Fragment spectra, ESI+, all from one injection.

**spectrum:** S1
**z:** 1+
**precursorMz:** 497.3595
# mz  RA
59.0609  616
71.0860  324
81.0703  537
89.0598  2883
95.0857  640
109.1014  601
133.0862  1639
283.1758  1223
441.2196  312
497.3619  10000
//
Tentative composition C32H49O4+. This scan alone may not settle the call. Retention 323 s.
Peak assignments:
- 71.0860: C5H11+
- 81.0703: C6H9+
- 95.0857: C7H11+
- 109.1014: C8H13+
- 497.3619: precursor

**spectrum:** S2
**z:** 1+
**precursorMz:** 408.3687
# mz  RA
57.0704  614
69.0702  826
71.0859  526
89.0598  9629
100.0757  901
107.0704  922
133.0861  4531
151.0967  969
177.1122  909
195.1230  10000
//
Tentatively 2-[2-[2-(2-tetradecoxyethoxy)ethoxy]ethoxy]ethanol, CCCCCCCCCCCCCCOCCOCCOCCOCCO or a related isomer (C22H46O5, [M+NH4]+). Class: Organooxygen compounds. Retention 324 s.
Structure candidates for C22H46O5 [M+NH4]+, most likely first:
- 0.62 2-[2-[2-(2-tetradecoxyethoxy)ethoxy]ethoxy]ethanol, CCCCCCCCCCCCCCOCCOCCOCCOCCO
- 0.38 none of these
Peak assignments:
- 57.0704: C4H9+
- 69.0702: C5H9+
- 71.0859: C5H11+
- 107.0704: C4H11O3+
- 151.0967: C6H15O4+
- 195.1230: C8H19O5+

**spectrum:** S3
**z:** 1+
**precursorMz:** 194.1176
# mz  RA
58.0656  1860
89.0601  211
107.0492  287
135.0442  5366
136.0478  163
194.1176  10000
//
C11H16NO2+; most likely C11H16NO2 as [M]+. No structure assigned. Retention 324 s.
Structure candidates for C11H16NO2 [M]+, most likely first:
- 0.57 (4-carboxyphenyl)methyl-trimethylazanium, C[N+](C)(C)Cc1ccc(C(=O)O)cc1
- 0.06 (3-carboxyphenyl)methyl-trimethylazanium, C[N+](C)(C)Cc1cccc(C(=O)O)c1
- 0.37 none of these
Peak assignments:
- 58.0656: C3H8N+
- 107.0492: C7H7O+ loss of C4H9NO
- 135.0442: C8H7O2+ loss of C3H9N
- 194.1176: precursor

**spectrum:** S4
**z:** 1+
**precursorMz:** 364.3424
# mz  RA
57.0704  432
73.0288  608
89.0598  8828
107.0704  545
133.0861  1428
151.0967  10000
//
Tentatively 2-[2-(2-tetradecoxyethoxy)ethoxy]ethanol, CCCCCCCCCCCCCCOCCOCCOCCO or a related isomer (C20H42O4, [M+NH4]+). Class: Organooxygen compounds. Retention 324 s.
Structure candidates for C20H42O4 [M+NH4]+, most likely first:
- 0.60 2-[2-(2-tetradecoxyethoxy)ethoxy]ethanol, CCCCCCCCCCCCCCOCCOCCOCCO
- 0.40 none of these
Peak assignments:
- 57.0704: C4H9+
- 73.0288: C3H5O2+
- 107.0704: C4H11O3+
- 151.0967: C6H15O4+

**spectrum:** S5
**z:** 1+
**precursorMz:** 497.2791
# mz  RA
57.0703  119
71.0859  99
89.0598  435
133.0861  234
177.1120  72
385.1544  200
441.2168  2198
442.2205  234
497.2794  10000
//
[M+Na]+ of C28H43O4P; best candidate, uncertain: bis(2,4-ditert-butylphenyl) hydrogen phosphate, CC(C)(C)c1ccc(OP(=O)(O)Oc2ccc(C(C)(C)C)cc2C(C)(C)C)c(C(C)(C)C)c1. Another ion of the same compound would help confirm this. Retention 325 s.
Peak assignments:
- 57.0703: C4H9+
- 71.0859: C5H11+
- 385.1544: C20H27NaO4P+
- 441.2168: C24H35NaO4P+ loss of C4H8
- 497.2794: precursor

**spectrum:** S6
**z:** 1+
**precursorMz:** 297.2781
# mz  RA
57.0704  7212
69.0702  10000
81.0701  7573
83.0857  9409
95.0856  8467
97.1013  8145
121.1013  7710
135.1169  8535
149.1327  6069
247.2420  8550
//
Tentatively the lipid FA 18:1 methyl ester (C19H36O2, [M+H]+). Retention 326 s.
Peak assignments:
- 57.0704: C4H9+
- 69.0702: C5H9+
- 81.0701: C6H9+
- 83.0857: C6H11+
- 95.0856: C7H11+
- 97.1013: C7H13+
- 121.1013: C9H13+
- 135.1169: C10H15+
- 149.1327: C11H17+
- 247.2420: C18H31+ loss of CH6O2

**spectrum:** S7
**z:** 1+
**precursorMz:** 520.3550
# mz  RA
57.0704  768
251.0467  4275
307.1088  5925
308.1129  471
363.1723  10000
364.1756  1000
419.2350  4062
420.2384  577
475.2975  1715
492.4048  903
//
[M+NH4]+ of C30H47O4P; best candidate, uncertain: bis(2,4-ditert-butylphenyl) ethyl phosphate, CCOP(=O)(Oc1ccc(C(C)(C)C)cc1C(C)(C)C)Oc1ccc(C(C)(C)C)cc1C(C)(C)C. Retention 326 s.
Structure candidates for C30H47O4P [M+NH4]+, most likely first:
- 0.67 bis(2,4-ditert-butylphenyl) ethyl phosphate, CCOP(=O)(Oc1ccc(C(C)(C)C)cc1C(C)(C)C)Oc1ccc(C(C)(C)C)cc1C(C)(C)C
- 0.33 none of these
Peak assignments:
- 57.0704: C4H9+
- 251.0467: C12H12O4P+
- 307.1088: C16H20O4P+
- 363.1723: C20H28O4P+
- 419.2350: C24H36O4P+
- 475.2975: C28H44O4P+ loss of C2H7N

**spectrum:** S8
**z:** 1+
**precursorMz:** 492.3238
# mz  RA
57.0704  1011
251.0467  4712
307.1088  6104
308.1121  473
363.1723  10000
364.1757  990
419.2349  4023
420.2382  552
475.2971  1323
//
[M+NH4]+ of C28H43O4P; best candidate, uncertain: bis(2,4-ditert-butylphenyl) hydrogen phosphate, CC(C)(C)c1ccc(OP(=O)(O)Oc2ccc(C(C)(C)C)cc2C(C)(C)C)c(C(C)(C)C)c1. Retention 327 s.
Structure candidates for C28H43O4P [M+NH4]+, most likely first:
- 0.64 bis(2,4-ditert-butylphenyl) hydrogen phosphate, CC(C)(C)c1ccc(OP(=O)(O)Oc2ccc(C(C)(C)C)cc2C(C)(C)C)c(C(C)(C)C)c1
- 0.04 bis(2,6-ditert-butylphenyl) hydrogen phosphate, CC(C)(C)c1cccc(C(C)(C)C)c1OP(=O)(O)Oc1c(C(C)(C)C)cccc1C(C)(C)C
- 0.03 bis(3,5-ditert-butylphenyl) hydrogen phosphate, CC(C)(C)c1cc(OP(=O)(O)Oc2cc(C(C)(C)C)cc(C(C)(C)C)c2)cc(C(C)(C)C)c1
- 0.29 none of these
Peak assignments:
- 57.0704: C4H9+
- 251.0467: C12H12O4P+
- 307.1088: C16H20O4P+
- 363.1723: C20H28O4P+
- 419.2349: C24H36O4P+ loss of C4H11N
- 475.2971: C28H44O4P+ loss of NH3

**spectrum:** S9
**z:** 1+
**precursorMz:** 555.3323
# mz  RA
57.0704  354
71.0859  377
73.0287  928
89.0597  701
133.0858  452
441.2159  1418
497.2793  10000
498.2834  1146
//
Tentative composition C31H48NaO7+. This scan alone may not settle the call. Some main peaks are unassigned, so the spectrum may be mixed. Retention 327 s.

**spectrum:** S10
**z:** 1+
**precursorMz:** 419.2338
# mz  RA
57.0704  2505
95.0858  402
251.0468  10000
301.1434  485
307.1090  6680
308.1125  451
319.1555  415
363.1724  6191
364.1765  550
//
Tentatively CC(C)(C)c1ccc(OP(=O)(O)Oc2ccccc2C(C)(C)C)c(C(C)(C)C)c1 or a related isomer (C24H35O4P, [M+H]+). Class: Organic phosphoric acids and derivatives. Retention 329 s.
Structure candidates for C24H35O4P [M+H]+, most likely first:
- 0.22 CC(C)(C)c1ccc(OP(=O)(O)Oc2ccccc2C(C)(C)C)c(C(C)(C)C)c1
- 0.05 CC(C)(C)c1ccc(OP(=O)(O)Oc2ccc(C(C)(C)C)cc2C(C)(C)C)cc1 (in silico)
- 0.73 none of these
Peak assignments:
- 57.0704: C4H9+
- 95.0858: C7H11+
- 251.0468: C12H12O4P+
- 307.1090: C16H20O4P+
- 363.1724: C20H28O4P+ loss of C4H8

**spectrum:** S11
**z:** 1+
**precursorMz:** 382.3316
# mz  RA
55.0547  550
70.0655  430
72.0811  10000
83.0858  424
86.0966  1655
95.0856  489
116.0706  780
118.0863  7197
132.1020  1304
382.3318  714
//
Tentatively the lipid FA 17:1 amide of leucine (C23H43NO3, [M+H]+). Retention 329 s.
Peak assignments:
- 55.0547: C4H7+
- 70.0655: C4H8N+
- 72.0811: C4H10N+
- 83.0858: C6H11+
- 86.0966: C5H12N+
- 95.0856: C7H11+
- 116.0706: C5H10NO2+
- 118.0863: C5H12NO2+
- 132.1020: C6H14NO2+
- 382.3318: precursor

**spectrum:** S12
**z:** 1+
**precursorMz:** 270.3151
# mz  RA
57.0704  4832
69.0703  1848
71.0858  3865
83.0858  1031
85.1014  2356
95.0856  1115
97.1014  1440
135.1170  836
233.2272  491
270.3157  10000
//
Ion formula C18H40N+; adduct and structure open. Class: Organonitrogen compounds. This scan alone may not settle the call. Retention 332 s.
Peak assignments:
- 57.0704: C4H9+
- 69.0703: C5H9+
- 71.0858: C5H11+
- 83.0858: C6H11+
- 85.1014: C6H13+
- 97.1014: C7H13+
- 270.3157: precursor

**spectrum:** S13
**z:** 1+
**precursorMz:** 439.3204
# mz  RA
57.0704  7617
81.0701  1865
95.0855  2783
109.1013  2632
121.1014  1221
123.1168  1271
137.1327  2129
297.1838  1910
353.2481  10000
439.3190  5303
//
Tentative composition C29H43O3+. Retention 333 s.
Peak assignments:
- 57.0704: C4H9+
- 81.0701: C6H9+
- 95.0855: C7H11+
- 109.1013: C8H13+
- 121.1014: C9H13+
- 123.1168: C9H15+
- 137.1327: C10H17+
- 297.1838: C20H25O2+
- 353.2481: C24H33O2+ loss of C5H10O
- 439.3190: precursor

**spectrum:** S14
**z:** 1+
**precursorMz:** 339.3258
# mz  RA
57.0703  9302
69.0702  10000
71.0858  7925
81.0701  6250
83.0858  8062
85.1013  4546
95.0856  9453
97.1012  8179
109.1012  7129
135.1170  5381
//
Tentatively 8-hydroxydocosanoic acid, CCCCCCCCCCCCCCC(O)CCCCCCC(=O)O or a related isomer (C22H44O3, [M+H-H2O]+). Class: Fatty Acyls. Retention 334 s.
Peak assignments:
- 57.0703: C4H9+
- 69.0702: C5H9+
- 71.0858: C5H11+
- 81.0701: C6H9+
- 83.0858: C6H11+
- 85.1013: C6H13+
- 95.0856: C7H11+
- 97.1012: C7H13+
- 109.1012: C8H13+
- 135.1170: C10H15+

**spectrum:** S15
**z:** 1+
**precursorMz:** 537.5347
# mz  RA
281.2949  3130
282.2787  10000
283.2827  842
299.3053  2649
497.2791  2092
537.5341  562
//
Tentatively N-[2-(hexadecanoylamino)ethyl]hexadecanamide, CCCCCCCCCCCCCCCC(=O)NCCNC(=O)CCCCCCCCCCCCCCC or a related isomer (C34H68N2O2, [M+H]+). Class: Fatty Acyls. Retention 334 s.
Structure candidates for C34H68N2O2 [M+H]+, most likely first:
- 0.67 N-[2-(hexadecanoylamino)ethyl]hexadecanamide, CCCCCCCCCCCCCCCC(=O)NCCNC(=O)CCCCCCCCCCCCCCC
- 0.33 none of these
Peak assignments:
- 281.2949: C18H37N2+
- 282.2787: C18H36NO+
- 299.3053: C18H39N2O+
- 537.5341: precursor

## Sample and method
Source given for the study: environmental samples
Mass spectrometer: Q Exactive
Study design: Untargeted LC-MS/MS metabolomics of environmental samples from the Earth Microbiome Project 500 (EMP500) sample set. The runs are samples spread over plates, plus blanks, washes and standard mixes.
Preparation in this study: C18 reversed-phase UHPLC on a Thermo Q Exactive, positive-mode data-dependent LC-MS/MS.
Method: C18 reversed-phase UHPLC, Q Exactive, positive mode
Title: EMP 500 Metabolomics
Repository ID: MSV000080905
